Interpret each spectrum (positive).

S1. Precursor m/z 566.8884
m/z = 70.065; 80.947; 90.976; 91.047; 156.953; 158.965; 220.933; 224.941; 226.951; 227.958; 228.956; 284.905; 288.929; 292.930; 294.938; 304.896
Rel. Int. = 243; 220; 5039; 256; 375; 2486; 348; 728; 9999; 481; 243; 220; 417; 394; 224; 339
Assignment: Reads as inorganic or metal-containing ion. Confidence 0.80. It comes off at 27.4 min.

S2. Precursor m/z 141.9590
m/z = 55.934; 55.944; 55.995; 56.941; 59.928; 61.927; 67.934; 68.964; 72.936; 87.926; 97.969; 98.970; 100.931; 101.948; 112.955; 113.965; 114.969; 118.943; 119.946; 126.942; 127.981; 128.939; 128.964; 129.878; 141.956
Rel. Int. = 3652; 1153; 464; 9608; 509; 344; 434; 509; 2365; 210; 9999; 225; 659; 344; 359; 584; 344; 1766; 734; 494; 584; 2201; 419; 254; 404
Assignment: Reads as inorganic or metal-containing ion. Confidence 0.80. It comes off at 27.4 min.

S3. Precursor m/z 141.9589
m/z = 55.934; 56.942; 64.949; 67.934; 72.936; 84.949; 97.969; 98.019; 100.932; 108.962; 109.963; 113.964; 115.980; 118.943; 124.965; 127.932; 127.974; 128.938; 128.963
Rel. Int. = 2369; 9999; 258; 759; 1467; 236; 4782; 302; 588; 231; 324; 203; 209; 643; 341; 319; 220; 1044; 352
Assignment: Reads as inorganic or metal-containing ion. Confidence 0.80. It comes off at 27.4 min.

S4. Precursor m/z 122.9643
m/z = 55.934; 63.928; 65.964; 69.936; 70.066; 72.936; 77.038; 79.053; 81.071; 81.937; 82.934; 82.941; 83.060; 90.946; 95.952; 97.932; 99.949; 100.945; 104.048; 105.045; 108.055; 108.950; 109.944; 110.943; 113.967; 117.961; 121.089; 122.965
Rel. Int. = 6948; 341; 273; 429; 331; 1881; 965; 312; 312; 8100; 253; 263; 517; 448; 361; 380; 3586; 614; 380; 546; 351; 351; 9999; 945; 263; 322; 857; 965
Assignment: Reads as inorganic or metal-containing ion. Confidence 0.80. It comes off at 27.4 min.

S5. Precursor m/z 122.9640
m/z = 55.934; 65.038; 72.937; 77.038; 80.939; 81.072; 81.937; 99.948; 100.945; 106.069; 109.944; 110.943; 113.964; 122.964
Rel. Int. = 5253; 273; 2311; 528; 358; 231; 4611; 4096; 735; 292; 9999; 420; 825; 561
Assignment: Reads as inorganic or metal-containing ion. Confidence 0.80. It comes off at 27.5 min.

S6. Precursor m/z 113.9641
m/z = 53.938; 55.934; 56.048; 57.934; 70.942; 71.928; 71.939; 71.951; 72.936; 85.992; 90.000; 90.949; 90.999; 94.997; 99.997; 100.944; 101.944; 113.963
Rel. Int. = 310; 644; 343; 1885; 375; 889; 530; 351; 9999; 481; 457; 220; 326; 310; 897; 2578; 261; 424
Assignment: Reads as inorganic or metal-containing ion. Confidence 0.80. It comes off at 27.5 min.

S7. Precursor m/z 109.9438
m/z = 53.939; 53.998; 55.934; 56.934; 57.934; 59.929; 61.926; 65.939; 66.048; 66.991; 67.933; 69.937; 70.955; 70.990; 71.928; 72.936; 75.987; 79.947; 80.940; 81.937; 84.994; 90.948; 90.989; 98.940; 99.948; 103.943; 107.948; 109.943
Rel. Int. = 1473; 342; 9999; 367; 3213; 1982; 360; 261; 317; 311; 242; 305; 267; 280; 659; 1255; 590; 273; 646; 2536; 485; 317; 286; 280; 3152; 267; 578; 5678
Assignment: Reads as inorganic or metal-containing ion. Confidence 0.80. It comes off at 27.5 min.

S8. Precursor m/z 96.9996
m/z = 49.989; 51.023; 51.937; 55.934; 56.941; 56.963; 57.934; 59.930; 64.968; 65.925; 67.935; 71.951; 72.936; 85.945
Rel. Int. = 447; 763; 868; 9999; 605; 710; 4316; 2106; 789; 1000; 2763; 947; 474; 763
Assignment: Reads as inorganic or metal-containing ion. Confidence 0.80. It comes off at 27.5 min.

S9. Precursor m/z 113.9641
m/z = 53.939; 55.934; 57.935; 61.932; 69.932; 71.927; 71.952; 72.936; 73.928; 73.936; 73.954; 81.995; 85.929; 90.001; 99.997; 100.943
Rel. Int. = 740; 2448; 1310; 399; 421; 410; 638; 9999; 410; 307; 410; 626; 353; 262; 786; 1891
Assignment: Reads as inorganic or metal-containing ion. Confidence 0.80. It comes off at 27.5 min.

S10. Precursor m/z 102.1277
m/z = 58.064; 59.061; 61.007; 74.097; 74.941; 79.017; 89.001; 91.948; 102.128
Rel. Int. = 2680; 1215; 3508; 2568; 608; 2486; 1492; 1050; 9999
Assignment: Ion C6H16N+, likely [M+H]+ of C6H15N; structure open. It comes off at 27.5 min.

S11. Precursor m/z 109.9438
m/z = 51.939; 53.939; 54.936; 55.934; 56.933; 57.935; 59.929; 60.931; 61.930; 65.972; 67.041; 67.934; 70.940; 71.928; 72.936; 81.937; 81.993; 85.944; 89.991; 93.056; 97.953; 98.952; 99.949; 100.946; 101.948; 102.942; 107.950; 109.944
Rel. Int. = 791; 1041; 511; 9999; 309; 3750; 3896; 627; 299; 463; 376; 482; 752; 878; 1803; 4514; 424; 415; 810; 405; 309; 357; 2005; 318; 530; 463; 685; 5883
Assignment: Reads as inorganic or metal-containing ion. Confidence 0.80. It comes off at 27.5 min.

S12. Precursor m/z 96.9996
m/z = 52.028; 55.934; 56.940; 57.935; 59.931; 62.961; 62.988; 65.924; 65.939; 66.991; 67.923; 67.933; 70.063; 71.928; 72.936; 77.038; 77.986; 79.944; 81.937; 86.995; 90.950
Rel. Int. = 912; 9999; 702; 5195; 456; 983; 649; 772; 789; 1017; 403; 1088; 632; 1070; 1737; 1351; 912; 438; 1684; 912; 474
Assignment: Reads as inorganic or metal-containing ion. Confidence 0.80. It comes off at 27.5 min.

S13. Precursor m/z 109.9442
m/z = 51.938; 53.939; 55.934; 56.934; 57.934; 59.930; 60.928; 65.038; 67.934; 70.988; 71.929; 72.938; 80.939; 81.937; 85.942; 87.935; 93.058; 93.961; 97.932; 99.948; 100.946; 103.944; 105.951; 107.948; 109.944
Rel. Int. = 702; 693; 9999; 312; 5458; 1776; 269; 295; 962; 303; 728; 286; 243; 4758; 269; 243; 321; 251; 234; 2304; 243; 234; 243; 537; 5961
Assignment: Reads as inorganic or metal-containing ion. Confidence 0.80. It comes off at 27.5 min.

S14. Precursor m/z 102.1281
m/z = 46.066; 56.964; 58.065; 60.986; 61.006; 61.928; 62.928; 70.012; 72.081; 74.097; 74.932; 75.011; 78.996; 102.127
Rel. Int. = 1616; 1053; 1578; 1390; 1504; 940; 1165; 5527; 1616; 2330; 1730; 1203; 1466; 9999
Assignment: Ion C6H16N+, likely [M+H]+ of C6H15N; structure open. It comes off at 27.5 min.

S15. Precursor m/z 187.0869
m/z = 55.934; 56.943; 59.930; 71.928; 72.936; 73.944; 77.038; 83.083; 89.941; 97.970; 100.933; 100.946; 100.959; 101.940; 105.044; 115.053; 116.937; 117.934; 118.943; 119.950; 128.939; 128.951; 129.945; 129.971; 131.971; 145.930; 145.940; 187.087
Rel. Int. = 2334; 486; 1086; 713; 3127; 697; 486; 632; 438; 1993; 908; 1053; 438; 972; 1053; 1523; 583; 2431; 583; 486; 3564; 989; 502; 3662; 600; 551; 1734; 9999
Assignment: Fragments with one fitting formula: 115.053 C9H7+, 105.044 C6H5N2+, 77.038 C6H5+. It comes off at 27.5 min.

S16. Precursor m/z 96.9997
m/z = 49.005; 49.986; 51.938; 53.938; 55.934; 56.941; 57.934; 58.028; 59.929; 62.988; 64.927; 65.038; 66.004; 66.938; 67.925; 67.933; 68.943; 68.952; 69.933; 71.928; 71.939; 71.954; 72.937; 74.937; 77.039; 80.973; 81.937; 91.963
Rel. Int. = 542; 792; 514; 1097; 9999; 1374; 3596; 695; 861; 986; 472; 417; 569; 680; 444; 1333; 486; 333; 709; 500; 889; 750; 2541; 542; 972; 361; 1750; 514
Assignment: Reads as inorganic or metal-containing ion. Confidence 0.80. It comes off at 27.5 min.

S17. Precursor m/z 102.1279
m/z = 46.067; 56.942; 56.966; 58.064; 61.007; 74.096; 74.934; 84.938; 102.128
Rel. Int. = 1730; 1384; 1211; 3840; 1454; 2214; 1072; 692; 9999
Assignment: Composition C6H16N+; not identified further. This scan alone may not settle the call. It comes off at 27.5 min.

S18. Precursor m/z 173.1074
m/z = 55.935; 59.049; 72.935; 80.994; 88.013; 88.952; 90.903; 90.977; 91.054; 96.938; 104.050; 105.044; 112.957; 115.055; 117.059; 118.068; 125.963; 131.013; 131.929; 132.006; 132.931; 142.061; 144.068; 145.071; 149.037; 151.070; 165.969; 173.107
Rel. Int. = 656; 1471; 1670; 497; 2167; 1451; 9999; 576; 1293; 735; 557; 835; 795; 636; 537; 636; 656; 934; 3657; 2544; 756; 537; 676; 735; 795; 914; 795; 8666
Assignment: Tentative composition C11H13N2+. This scan alone may not settle the call. Much of the strong signal is not assigned to this ion. It comes off at 27.5 min.

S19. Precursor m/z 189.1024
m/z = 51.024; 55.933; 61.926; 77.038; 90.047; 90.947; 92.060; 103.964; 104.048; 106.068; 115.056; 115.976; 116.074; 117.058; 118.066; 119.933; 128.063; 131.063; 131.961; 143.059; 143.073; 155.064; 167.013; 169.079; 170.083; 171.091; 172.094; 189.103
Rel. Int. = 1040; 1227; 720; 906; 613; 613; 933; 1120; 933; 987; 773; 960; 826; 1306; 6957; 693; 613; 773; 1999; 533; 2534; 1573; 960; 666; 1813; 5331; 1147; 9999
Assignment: Ion C11H13N2O+, likely [M+H]+ of C11H12N2O; structure open. It comes off at 27.5 min.

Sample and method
Species: Pseudomonas aeruginosa
Instrument: timsTOF Pro
Preparation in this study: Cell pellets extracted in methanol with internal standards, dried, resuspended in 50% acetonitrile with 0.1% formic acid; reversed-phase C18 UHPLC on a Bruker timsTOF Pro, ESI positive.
This injection: time: grown to OD600 about 2; extract: methanol; medium: LB medium; method: reversed-phase C18 LC-MS, ESI positive, timsTOF Pro; strain: isolate MHH17767; material: bacterial cell pellet
Project: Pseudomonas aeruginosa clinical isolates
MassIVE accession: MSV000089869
